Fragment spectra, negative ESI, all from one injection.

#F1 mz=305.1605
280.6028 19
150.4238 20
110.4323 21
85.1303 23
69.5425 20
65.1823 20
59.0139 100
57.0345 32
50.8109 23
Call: Tentative composition C14H25O7-. Some main peaks are unassigned, so the spectrum may be mixed. RT = 723 s Energy setting: 30.

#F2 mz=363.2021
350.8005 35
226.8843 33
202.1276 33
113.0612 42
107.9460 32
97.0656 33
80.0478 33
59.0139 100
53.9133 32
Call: Tentative composition C17H31O8-. RT = 723 s Energy setting: 30.

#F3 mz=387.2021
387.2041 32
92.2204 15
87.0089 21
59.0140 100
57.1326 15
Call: Ion formula C19H31O8-; adduct and structure open. (p = 0.99) The spectrum may be mixed. RT = 724 s Energy setting: 30.

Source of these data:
Species: Caenorhabditis elegans
Instrument: Thermo Orbitrap ID-X Tribrid
Preparation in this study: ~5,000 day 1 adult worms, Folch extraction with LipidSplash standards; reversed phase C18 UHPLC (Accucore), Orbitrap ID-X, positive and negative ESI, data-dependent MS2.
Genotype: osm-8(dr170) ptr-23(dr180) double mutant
Method: negative mode lipidomics, C18
Material: whole worms (day 1 adults)
Medium: NGM plates with OP50, 51 mM NaCl
Time: day 1 adult
Dataset: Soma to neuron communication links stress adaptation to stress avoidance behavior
